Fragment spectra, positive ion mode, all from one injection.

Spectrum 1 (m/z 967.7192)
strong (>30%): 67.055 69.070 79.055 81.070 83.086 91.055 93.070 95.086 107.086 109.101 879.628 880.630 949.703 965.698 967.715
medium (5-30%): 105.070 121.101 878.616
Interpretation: By mass alone: 121.101 C9H13+, 109.101 C8H13+, 107.086 C8H11+, 105.070 C8H9+, 95.086 C7H11+, 93.070 C7H9+, 91.055 C7H7+, 83.086 C6H11+, 81.070 C6H9+, 79.055 C6H7+, 69.070 C5H9+, 67.055 C5H7+. No confident formula. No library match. Eluted at 296 s.

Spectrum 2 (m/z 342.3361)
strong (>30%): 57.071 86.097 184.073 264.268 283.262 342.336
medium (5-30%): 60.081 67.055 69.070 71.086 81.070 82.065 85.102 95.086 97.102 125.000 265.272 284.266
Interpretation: By mass alone: 97.102 C7H13+, 95.086 C7H11+, 86.097 C5H12N+, 85.102 C6H13+, 82.065 C5H8N+, 81.070 C6H9+, 71.086 C5H11+, 69.070 C5H9+, 67.055 C5H7+, 60.081 C3H10N+, 57.071 C4H9+. No confident formula. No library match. Eluted at 298 s.

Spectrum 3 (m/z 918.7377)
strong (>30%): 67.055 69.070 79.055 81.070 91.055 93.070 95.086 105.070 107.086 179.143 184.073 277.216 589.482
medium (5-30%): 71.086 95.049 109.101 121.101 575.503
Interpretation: By mass alone: 121.101 C9H13+, 109.101 C8H13+, 107.086 C8H11+, 105.070 C8H9+, 95.086 C7H11+, 95.049 C6H7O+, 93.070 C7H9+, 91.055 C7H7+, 81.070 C6H9+, 79.055 C6H7+, 71.086 C5H11+, 69.070 C5H9+, 67.055 C5H7+. No confident formula. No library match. Eluted at 301 s.

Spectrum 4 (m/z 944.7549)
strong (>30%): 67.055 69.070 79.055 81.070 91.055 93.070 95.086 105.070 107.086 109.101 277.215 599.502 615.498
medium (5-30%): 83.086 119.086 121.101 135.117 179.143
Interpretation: Ion formula probably C57H102NO9+. Eluted at 304 s.
Fragment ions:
  67.055 C5H7+
  69.070 C5H9+
  79.055 C6H7+
  81.070 C6H9+
  83.086 C6H11+
  91.055 C7H7+
  93.070 C7H9+
  95.086 C7H11+
  105.070 C8H9+
  107.086 C8H11+
  109.101 C8H13+
  119.086 C9H11+
  121.101 C9H13+
  135.117 C10H15+
  179.143 C12H19O+
  277.215 C18H29O2+
  599.502 C39H67O4+
  615.498 C39H67O5+

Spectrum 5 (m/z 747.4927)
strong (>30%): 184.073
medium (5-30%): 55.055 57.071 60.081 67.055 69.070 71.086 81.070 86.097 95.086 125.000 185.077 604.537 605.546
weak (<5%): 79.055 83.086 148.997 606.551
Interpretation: By mass alone: 95.086 C7H11+, 86.097 C5H12N+, 81.070 C6H9+, 71.086 C5H11+, 69.070 C5H9+, 67.055 C5H7+, 60.081 C3H10N+, 57.071 C4H9+, 55.055 C4H7+. No confident formula. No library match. Eluted at 305 s.

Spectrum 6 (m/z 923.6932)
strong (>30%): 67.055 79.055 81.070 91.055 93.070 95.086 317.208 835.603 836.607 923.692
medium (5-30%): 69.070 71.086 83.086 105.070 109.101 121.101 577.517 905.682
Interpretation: C55H96NaO9+; most likely C55H96O9 as [M+Na]+. No structure assigned. Confidence 0.85. Eluted at 314 s.
Fragment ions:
  67.055 C5H7+
  69.070 C5H9+
  71.086 C5H11+
  79.055 C6H7+
  81.070 C6H9+
  83.086 C6H11+
  91.055 C7H7+
  93.070 C7H9+
  95.086 C7H11+
  105.070 C8H9+
  109.101 C8H13+
  121.101 C9H13+
  317.208 C18H30NaO3+
  577.517 C35H70NaO4+
  835.603 C50H84NaO8+ (loss of C5H12O)
  905.682 C55H94NaO8+ (loss of H2O)
  923.692 C55H96NaO9+ precursor

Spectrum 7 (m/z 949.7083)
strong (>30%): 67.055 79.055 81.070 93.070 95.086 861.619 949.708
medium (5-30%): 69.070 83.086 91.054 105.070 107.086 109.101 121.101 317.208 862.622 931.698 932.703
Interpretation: Ion formula probably C57H98NaO9+. Eluted at 314 s.
Fragment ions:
  67.055 C5H7+
  69.070 C5H9+
  79.055 C6H7+
  81.070 C6H9+
  83.086 C6H11+
  91.054 C7H7+
  93.070 C7H9+
  95.086 C7H11+
  105.070 C8H9+
  107.086 C8H11+
  109.101 C8H13+
  121.101 C9H13+
  317.208 C18H30NaO3+
  861.619 C52H86NaO8+ (loss of C5H12O)
  931.698 C57H96NaO8+ (loss of H2O)
  949.708 C57H98NaO9+ precursor

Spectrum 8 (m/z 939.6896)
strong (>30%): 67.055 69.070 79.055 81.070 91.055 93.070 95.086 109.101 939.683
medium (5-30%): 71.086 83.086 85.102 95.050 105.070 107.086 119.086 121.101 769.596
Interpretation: By mass alone: 121.101 C9H13+, 119.086 C9H11+, 109.101 C8H13+, 107.086 C8H11+, 105.070 C8H9+, 95.086 C7H11+, 95.050 C6H7O+, 93.070 C7H9+, 91.055 C7H7+, 85.102 C6H13+, 83.086 C6H11+, 81.070 C6H9+, 79.055 C6H7+, 71.086 C5H11+, 69.070 C5H9+, 67.055 C5H7+. No confident formula. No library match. Eluted at 318 s.

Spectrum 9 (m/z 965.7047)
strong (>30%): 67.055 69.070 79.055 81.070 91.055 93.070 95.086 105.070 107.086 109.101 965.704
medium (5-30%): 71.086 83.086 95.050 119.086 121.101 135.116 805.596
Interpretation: By mass alone: 135.116 C10H15+, 121.101 C9H13+, 119.086 C9H11+, 109.101 C8H13+, 107.086 C8H11+, 105.070 C8H9+, 95.086 C7H11+, 95.050 C6H7O+, 93.070 C7H9+, 91.055 C7H7+, 83.086 C6H11+, 81.070 C6H9+, 79.055 C6H7+, 71.086 C5H11+, 69.070 C5H9+, 67.055 C5H7+. No confident formula. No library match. Eluted at 320 s.

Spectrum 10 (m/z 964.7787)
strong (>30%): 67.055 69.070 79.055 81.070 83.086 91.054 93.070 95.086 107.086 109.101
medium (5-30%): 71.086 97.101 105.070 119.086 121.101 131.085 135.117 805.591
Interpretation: Ion formula probably C57H106NO10+. Eluted at 322 s.
Fragment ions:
  67.055 C5H7+
  69.070 C5H9+
  71.086 C5H11+
  79.055 C6H7+
  81.070 C6H9+
  83.086 C6H11+
  91.054 C7H7+
  93.070 C7H9+
  95.086 C7H11+
  97.101 C7H13+
  105.070 C8H9+
  107.086 C8H11+
  109.101 C8H13+
  119.086 C9H11+
  121.101 C9H13+
  131.085 C10H11+
  135.117 C10H15+

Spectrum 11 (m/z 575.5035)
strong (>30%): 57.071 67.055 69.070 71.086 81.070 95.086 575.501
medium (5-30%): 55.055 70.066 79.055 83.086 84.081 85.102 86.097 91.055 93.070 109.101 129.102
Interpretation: By mass alone: 109.101 C8H13+, 95.086 C7H11+, 93.070 C7H9+, 91.055 C7H7+, 86.097 C5H12N+, 85.102 C6H13+, 84.081 C5H10N+, 83.086 C6H11+, 81.070 C6H9+, 79.055 C6H7+, 71.086 C5H11+, 70.066 C4H8N+, 69.070 C5H9+, 67.055 C5H7+, 57.071 C4H9+, 55.055 C4H7+. No confident formula. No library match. Eluted at 345 s.

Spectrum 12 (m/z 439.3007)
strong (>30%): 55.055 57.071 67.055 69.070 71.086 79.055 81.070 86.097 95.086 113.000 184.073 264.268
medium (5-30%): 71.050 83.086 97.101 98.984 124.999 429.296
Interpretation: By mass alone: 97.101 C7H13+, 95.086 C7H11+, 86.097 C5H12N+, 83.086 C6H11+, 81.070 C6H9+, 79.055 C6H7+, 71.086 C5H11+, 71.050 C4H7O+, 69.070 C5H9+, 67.055 C5H7+, 57.071 C4H9+, 55.055 C4H7+. No confident formula. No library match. Eluted at 346 s.

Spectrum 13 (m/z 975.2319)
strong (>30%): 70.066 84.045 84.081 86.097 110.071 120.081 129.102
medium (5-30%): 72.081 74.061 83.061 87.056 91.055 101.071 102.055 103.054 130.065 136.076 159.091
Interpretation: By mass alone: 159.091 C10H11N2+, 130.065 C9H8N+, 120.081 C8H10N+, 110.071 C5H8N3+, 103.054 C8H7+, 102.055 C4H8NO2+, 101.071 C4H9N2O+, 91.055 C7H7+, 87.056 C3H7N2O+, 86.097 C5H12N+, 84.081 C5H10N+, 84.045 C4H6NO+, 83.061 C4H7N2+, 74.061 C3H8NO+, 72.081 C4H10N+, 70.066 C4H8N+. No confident formula. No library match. Eluted at 355 s.

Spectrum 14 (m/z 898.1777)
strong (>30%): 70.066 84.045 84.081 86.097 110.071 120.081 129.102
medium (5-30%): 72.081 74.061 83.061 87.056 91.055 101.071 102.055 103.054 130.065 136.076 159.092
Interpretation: By mass alone: 159.092 C10H11N2+, 130.065 C9H8N+, 120.081 C8H10N+, 110.071 C5H8N3+, 103.054 C8H7+, 102.055 C4H8NO2+, 101.071 C4H9N2O+, 91.055 C7H7+, 87.056 C3H7N2O+, 86.097 C5H12N+, 84.081 C5H10N+, 84.045 C4H6NO+, 83.061 C4H7N2+, 74.061 C3H8NO+, 72.081 C4H10N+, 70.066 C4H8N+. No confident formula. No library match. Eluted at 355 s.

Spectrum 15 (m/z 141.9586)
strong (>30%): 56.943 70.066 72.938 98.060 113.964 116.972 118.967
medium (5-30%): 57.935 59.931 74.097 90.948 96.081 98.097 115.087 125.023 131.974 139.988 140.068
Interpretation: Reads as inorganic or metal-containing ion. Confidence 0.80. Eluted at 355 s.

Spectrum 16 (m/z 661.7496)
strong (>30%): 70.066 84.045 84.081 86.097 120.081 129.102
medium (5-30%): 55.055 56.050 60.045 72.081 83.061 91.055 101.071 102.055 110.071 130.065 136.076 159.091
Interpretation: By mass alone: 159.091 C10H11N2+, 130.065 C9H8N+, 120.081 C8H10N+, 110.071 C5H8N3+, 102.055 C4H8NO2+, 101.071 C4H9N2O+, 91.055 C7H7+, 86.097 C5H12N+, 84.081 C5H10N+, 84.045 C4H6NO+, 83.061 C4H7N2+, 72.081 C4H10N+, 70.066 C4H8N+, 60.045 C2H6NO+, 56.050 C3H6N+, 55.055 C4H7+. No confident formula. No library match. Eluted at 355 s.

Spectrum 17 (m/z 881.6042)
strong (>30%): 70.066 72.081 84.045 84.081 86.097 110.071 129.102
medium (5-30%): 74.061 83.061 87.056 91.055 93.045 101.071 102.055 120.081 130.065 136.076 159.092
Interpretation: By mass alone: 159.092 C10H11N2+, 130.065 C9H8N+, 120.081 C8H10N+, 110.071 C5H8N3+, 102.055 C4H8NO2+, 101.071 C4H9N2O+, 93.045 C5H5N2+, 91.055 C7H7+, 87.056 C3H7N2O+, 86.097 C5H12N+, 84.081 C5H10N+, 84.045 C4H6NO+, 83.061 C4H7N2+, 74.061 C3H8NO+, 72.081 C4H10N+, 70.066 C4H8N+. No confident formula. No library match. Eluted at 358 s.

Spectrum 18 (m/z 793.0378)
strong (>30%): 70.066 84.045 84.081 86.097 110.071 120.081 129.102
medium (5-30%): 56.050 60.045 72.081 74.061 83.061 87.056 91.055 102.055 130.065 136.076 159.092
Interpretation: By mass alone: 159.092 C10H11N2+, 130.065 C9H8N+, 120.081 C8H10N+, 110.071 C5H8N3+, 102.055 C4H8NO2+, 91.055 C7H7+, 87.056 C3H7N2O+, 86.097 C5H12N+, 84.081 C5H10N+, 84.045 C4H6NO+, 83.061 C4H7N2+, 74.061 C3H8NO+, 72.081 C4H10N+, 70.066 C4H8N+, 60.045 C2H6NO+, 56.050 C3H6N+. No confident formula. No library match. Eluted at 358 s.

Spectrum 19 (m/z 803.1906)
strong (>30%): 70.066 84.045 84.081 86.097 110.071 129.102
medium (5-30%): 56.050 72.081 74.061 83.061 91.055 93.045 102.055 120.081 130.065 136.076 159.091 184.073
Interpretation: By mass alone: 159.091 C10H11N2+, 130.065 C9H8N+, 120.081 C8H10N+, 110.071 C5H8N3+, 102.055 C4H8NO2+, 93.045 C5H5N2+, 91.055 C7H7+, 86.097 C5H12N+, 84.081 C5H10N+, 84.045 C4H6NO+, 83.061 C4H7N2+, 74.061 C3H8NO+, 72.081 C4H10N+, 70.066 C4H8N+, 56.050 C3H6N+. No confident formula. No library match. Eluted at 358 s.

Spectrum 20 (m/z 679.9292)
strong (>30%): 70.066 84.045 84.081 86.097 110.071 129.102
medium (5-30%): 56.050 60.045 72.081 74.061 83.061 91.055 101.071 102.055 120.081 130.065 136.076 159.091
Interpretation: By mass alone: 159.091 C10H11N2+, 130.065 C9H8N+, 120.081 C8H10N+, 110.071 C5H8N3+, 102.055 C4H8NO2+, 101.071 C4H9N2O+, 91.055 C7H7+, 86.097 C5H12N+, 84.081 C5H10N+, 84.045 C4H6NO+, 83.061 C4H7N2+, 74.061 C3H8NO+, 72.081 C4H10N+, 70.066 C4H8N+, 60.045 C2H6NO+, 56.050 C3H6N+. No confident formula. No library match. Eluted at 359 s.

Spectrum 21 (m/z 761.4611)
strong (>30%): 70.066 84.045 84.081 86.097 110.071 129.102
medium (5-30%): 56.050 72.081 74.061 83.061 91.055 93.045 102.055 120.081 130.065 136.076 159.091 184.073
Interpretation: By mass alone: 159.091 C10H11N2+, 130.065 C9H8N+, 120.081 C8H10N+, 110.071 C5H8N3+, 102.055 C4H8NO2+, 93.045 C5H5N2+, 91.055 C7H7+, 86.097 C5H12N+, 84.081 C5H10N+, 84.045 C4H6NO+, 83.061 C4H7N2+, 74.061 C3H8NO+, 72.081 C4H10N+, 70.066 C4H8N+, 56.050 C3H6N+. No confident formula. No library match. Eluted at 360 s.

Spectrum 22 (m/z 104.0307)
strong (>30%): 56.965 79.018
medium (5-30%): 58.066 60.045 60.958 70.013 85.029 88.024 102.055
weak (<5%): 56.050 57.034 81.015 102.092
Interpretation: No confident formula. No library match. Eluted at 360 s.

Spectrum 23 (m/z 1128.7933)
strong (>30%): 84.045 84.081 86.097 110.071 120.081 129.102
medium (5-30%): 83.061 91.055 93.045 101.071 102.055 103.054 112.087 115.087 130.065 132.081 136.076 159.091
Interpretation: By mass alone: 159.091 C10H11N2+, 132.081 C9H10N+, 130.065 C9H8N+, 120.081 C8H10N+, 115.087 C5H11N2O+, 110.071 C5H8N3+, 103.054 C8H7+, 102.055 C4H8NO2+, 101.071 C4H9N2O+, 93.045 C5H5N2+, 91.055 C7H7+, 86.097 C5H12N+, 84.081 C5H10N+, 84.045 C4H6NO+, 83.061 C4H7N2+. No confident formula. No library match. Eluted at 361 s.

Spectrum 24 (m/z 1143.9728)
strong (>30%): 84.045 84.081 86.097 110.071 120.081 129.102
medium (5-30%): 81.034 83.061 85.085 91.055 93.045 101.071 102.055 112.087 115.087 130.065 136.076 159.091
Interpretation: By mass alone: 159.091 C10H11N2+, 130.065 C9H8N+, 120.081 C8H10N+, 115.087 C5H11N2O+, 112.087 C5H10N3+, 110.071 C5H8N3+, 102.055 C4H8NO2+, 101.071 C4H9N2O+, 93.045 C5H5N2+, 91.055 C7H7+, 86.097 C5H12N+, 84.081 C5H10N+, 84.045 C4H6NO+, 83.061 C4H7N2+, 81.034 C5H5O+. No confident formula. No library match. Eluted at 361 s.

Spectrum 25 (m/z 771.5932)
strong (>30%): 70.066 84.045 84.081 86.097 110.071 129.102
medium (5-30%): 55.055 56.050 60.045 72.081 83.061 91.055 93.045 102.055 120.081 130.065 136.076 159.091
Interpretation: By mass alone: 159.091 C10H11N2+, 130.065 C9H8N+, 120.081 C8H10N+, 110.071 C5H8N3+, 102.055 C4H8NO2+, 93.045 C5H5N2+, 91.055 C7H7+, 86.097 C5H12N+, 84.081 C5H10N+, 84.045 C4H6NO+, 83.061 C4H7N2+, 72.081 C4H10N+, 70.066 C4H8N+, 60.045 C2H6NO+, 56.050 C3H6N+, 55.055 C4H7+. No confident formula. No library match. Eluted at 361 s.

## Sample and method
Organism or sample type: Mus musculus
MS platform: Q Exactive Plus
Material: oesophagus
Treatment: infected, benznidazole
Strain: C3H/HeJ
Time: 17 days after infection
Method: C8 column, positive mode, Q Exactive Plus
Health: acute Chagas disease
Study: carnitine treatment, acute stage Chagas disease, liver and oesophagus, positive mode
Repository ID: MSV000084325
